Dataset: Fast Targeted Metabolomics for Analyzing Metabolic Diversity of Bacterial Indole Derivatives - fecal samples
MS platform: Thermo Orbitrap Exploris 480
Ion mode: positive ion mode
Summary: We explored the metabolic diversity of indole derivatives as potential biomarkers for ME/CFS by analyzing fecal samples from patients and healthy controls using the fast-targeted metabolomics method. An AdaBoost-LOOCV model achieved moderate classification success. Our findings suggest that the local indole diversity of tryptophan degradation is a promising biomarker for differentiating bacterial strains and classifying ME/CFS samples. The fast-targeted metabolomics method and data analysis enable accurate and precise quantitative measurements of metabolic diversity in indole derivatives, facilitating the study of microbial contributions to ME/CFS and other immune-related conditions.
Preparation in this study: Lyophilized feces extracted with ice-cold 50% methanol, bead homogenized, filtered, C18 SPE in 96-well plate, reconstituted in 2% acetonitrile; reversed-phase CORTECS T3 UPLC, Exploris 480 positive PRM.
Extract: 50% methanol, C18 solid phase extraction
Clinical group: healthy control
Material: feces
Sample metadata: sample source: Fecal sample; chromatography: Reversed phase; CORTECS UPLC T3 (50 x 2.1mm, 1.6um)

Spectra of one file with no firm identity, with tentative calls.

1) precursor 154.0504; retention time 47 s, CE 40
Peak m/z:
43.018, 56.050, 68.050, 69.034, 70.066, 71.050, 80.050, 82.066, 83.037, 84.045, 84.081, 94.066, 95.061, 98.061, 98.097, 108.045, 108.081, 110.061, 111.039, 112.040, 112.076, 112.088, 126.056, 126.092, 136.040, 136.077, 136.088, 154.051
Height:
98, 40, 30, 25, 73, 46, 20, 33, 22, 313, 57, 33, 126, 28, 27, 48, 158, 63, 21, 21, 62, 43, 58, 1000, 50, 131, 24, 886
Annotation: C7H8NO3+; most likely C7H7NO3 as [M+H]+. No structure assigned.

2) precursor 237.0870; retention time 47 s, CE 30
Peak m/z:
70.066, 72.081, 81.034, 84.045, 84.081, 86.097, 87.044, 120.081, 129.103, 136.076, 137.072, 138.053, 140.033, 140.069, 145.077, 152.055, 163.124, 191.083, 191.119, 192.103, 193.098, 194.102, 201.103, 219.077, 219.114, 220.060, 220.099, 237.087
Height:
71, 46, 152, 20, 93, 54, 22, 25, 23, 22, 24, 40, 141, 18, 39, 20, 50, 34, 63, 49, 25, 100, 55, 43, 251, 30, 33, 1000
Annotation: Tentative composition C11H13N2O4+. This scan alone may not settle the call.

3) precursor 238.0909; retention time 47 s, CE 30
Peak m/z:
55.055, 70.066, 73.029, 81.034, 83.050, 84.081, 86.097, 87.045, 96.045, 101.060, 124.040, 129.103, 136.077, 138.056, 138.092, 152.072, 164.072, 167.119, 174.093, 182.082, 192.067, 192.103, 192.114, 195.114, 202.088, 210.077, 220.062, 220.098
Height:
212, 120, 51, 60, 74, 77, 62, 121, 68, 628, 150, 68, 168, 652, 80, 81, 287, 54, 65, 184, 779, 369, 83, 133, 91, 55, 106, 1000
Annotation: Tentative composition C11H13N2O4+. What was isolated is the M+1 isotope of that ion.

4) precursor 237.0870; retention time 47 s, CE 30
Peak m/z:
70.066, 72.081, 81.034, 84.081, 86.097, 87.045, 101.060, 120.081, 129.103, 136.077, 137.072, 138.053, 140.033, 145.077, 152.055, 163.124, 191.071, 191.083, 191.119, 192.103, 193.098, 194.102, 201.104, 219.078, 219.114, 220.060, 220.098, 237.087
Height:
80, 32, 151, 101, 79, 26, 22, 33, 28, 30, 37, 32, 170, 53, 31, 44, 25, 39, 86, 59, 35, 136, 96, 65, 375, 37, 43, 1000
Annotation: Tentative composition C11H13N2O4+. This scan alone may not settle the call.

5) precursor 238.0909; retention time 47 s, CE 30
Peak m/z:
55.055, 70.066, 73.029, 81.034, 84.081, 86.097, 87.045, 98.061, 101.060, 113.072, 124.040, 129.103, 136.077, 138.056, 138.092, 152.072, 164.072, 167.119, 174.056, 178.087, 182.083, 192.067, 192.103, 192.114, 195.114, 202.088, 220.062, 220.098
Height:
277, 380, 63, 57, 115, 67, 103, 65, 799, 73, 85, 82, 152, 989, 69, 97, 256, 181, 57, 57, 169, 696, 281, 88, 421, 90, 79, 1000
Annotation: Tentative composition C11H13N2O4+. What was isolated is the M+1 isotope of that ion.

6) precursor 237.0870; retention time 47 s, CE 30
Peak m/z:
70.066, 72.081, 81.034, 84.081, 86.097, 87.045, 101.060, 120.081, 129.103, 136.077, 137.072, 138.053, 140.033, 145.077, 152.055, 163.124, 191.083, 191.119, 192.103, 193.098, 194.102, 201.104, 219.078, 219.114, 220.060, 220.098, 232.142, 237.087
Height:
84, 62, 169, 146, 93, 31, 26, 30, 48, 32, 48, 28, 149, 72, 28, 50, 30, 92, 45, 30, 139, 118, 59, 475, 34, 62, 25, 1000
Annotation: Tentative composition C11H13N2O4+. This scan alone may not settle the call.

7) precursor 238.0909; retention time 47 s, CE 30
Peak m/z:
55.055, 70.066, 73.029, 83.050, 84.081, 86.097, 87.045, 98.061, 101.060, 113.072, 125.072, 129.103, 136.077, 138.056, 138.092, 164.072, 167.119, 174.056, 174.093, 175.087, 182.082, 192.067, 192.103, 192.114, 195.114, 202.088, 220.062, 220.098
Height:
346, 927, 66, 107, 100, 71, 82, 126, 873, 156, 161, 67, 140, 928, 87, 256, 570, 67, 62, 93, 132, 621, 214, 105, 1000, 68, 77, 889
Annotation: Tentative composition C11H13N2O4+. What was isolated is the M+1 isotope of that ion.

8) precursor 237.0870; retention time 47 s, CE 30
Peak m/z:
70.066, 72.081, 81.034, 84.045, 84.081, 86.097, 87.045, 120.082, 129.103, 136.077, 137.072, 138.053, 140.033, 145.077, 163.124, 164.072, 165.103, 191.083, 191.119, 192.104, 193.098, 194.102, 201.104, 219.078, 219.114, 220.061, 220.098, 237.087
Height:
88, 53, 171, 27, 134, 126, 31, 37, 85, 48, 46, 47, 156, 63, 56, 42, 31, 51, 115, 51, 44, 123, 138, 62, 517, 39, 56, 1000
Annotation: Tentative composition C11H13N2O4+. This scan alone may not settle the call.

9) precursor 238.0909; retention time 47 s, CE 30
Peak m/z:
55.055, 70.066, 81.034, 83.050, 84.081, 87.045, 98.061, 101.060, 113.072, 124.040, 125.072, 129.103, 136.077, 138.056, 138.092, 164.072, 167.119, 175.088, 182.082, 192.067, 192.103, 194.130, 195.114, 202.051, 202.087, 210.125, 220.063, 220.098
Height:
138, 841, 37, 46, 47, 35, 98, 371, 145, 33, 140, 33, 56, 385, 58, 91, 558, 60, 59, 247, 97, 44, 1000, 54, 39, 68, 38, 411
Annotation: Tentative composition C11H13N2O4+. What was isolated is the M+1 isotope of that ion.

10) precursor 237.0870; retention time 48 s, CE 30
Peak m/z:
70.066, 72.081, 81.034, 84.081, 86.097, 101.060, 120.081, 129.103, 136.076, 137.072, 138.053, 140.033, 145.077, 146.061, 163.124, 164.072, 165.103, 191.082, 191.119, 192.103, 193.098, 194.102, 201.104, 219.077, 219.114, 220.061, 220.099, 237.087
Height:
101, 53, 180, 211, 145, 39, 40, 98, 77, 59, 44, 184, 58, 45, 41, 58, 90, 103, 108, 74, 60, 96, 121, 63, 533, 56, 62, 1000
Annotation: Tentative composition C11H13N2O4+. This scan alone may not settle the call.

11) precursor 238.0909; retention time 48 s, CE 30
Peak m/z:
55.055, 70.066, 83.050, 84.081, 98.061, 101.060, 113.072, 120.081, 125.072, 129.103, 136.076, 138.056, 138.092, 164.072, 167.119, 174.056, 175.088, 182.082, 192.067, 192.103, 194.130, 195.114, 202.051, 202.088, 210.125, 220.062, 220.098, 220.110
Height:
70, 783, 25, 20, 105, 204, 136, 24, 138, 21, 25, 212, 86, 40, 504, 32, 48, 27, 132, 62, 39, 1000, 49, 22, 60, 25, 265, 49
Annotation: Tentative composition C11H13N2O4+. What was isolated is the M+1 isotope of that ion.

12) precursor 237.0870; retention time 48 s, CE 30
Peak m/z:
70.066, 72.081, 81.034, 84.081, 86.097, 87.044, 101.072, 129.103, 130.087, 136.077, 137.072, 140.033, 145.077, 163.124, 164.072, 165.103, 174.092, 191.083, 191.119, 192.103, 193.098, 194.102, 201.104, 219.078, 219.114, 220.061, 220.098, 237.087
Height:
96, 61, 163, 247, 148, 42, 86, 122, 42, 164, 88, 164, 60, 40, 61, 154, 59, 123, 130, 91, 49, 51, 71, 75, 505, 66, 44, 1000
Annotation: Tentative composition C11H13N2O4+. This scan alone may not settle the call.

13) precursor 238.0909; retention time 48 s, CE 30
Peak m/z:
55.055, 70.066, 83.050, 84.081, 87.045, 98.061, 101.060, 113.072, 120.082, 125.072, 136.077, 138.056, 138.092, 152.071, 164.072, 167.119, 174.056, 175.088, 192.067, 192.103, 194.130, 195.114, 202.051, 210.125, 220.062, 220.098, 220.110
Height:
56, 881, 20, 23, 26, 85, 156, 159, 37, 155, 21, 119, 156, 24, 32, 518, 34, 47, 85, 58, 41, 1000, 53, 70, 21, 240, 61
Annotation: Tentative composition C11H13N2O4+. What was isolated is the M+1 isotope of that ion.

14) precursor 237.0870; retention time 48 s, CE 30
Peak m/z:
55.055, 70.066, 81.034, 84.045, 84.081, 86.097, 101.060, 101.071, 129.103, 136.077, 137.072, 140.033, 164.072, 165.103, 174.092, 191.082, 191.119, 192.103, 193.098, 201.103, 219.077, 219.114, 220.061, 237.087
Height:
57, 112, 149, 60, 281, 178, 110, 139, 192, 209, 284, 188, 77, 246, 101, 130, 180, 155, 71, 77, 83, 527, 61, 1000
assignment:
C4H7+ (C7H6N2O4 lost), C4H8N+ (C7H5NO4 lost), C5H5O+ (C6H8N2O3 lost), C4H6NO+ (C7H7NO3 lost), C5H10N+ (C6H3NO4 lost), -, C5H9O2+ (C6H4N2O2 lost), C4H9N2O+ (C7H4O3 lost), -, C8H10NO+ (C3H3NO3 lost), C7H9N2O+ (C4H4O3 lost), -, C9H10NO2+ (C2H3NO2 lost), C9H13N2O+ (C2O3 lost), -, C10H11N2O2+ (CH2O2 lost), -, -, C10H13N2O2+ (CO2 lost), -, C11H11N2O3+ (H2O lost), -, C11H10NO4+ (NH3 lost), C11H13N2O4+ (precursor)
Annotation: Tentative composition C11H13N2O4+. This scan alone may not settle the call.

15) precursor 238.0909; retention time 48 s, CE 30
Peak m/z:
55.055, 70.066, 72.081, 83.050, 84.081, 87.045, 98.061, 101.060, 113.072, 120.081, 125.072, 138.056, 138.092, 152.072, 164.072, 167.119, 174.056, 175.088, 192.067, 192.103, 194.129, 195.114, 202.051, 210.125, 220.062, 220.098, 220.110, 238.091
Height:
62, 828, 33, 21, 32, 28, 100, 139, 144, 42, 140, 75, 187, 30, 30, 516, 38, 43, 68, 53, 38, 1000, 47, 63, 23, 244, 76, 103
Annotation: Tentative composition C11H13N2O4+. What was isolated is the M+1 isotope of that ion.

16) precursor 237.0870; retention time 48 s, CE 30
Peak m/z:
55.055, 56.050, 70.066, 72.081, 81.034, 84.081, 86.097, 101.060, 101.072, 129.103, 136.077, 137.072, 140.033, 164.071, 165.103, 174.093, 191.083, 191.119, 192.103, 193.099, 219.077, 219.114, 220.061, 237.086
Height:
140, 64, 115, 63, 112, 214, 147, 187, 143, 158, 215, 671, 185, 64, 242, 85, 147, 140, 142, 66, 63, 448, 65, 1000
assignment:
C4H7+ (C7H6N2O4 lost), C3H6N+ (C8H7NO4 lost), C4H8N+ (C7H5NO4 lost), -, C5H5O+ (C6H8N2O3 lost), C5H10N+ (C6H3NO4 lost), -, C5H9O2+ (C6H4N2O2 lost), C4H9N2O+ (C7H4O3 lost), -, C8H10NO+ (C3H3NO3 lost), C7H9N2O+ (C4H4O3 lost), -, C9H10NO2+ (C2H3NO2 lost), C9H13N2O+ (C2O3 lost), -, C10H11N2O2+ (CH2O2 lost), -, -, C10H13N2O2+ (CO2 lost), C11H11N2O3+ (H2O lost), -, C11H10NO4+ (NH3 lost), C11H13N2O4+ (precursor)
Annotation: Tentative composition C11H13N2O4+. This scan alone may not settle the call.

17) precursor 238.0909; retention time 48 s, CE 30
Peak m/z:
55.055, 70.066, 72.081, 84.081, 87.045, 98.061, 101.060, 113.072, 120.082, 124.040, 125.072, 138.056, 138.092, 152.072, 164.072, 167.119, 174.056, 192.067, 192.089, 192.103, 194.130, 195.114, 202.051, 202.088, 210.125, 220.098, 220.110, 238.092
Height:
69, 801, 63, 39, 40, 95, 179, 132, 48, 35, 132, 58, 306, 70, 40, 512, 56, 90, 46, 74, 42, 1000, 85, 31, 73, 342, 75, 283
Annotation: Tentative composition C11H13N2O4+. What was isolated is the M+1 isotope of that ion.

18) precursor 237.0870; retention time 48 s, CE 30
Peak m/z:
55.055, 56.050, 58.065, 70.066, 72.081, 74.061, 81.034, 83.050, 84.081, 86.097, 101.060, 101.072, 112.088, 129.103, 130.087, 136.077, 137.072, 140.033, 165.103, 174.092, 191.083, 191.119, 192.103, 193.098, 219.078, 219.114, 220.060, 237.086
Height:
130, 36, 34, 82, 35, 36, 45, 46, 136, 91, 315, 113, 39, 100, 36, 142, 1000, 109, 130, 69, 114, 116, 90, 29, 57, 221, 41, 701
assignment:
C4H7+ (C7H6N2O4 lost), -, -, C4H8N+ (C7H5NO4 lost), -, -, C5H5O+ (C6H8N2O3 lost), C5H7O+ (C6H6N2O3 lost), C5H10N+ (C6H3NO4 lost), -, C5H9O2+ (C6H4N2O2 lost), C4H9N2O+ (C7H4O3 lost), -, -, -, C8H10NO+ (C3H3NO3 lost), C7H9N2O+ (C4H4O3 lost), -, C9H13N2O+ (C2O3 lost), -, C10H11N2O2+ (CH2O2 lost), -, -, -, C11H11N2O3+ (H2O lost), -, -, C11H13N2O4+ (precursor)
Annotation: Tentative composition C11H13N2O4+. This scan alone may not settle the call.

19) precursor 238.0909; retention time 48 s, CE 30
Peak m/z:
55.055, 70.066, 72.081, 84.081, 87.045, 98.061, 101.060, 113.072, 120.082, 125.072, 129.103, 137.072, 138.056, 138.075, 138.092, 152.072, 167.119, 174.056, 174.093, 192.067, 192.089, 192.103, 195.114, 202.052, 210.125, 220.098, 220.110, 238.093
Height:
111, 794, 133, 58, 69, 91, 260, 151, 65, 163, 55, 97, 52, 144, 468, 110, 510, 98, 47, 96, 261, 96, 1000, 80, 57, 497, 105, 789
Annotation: Tentative composition C11H13N2O4+. What was isolated is the M+1 isotope of that ion.
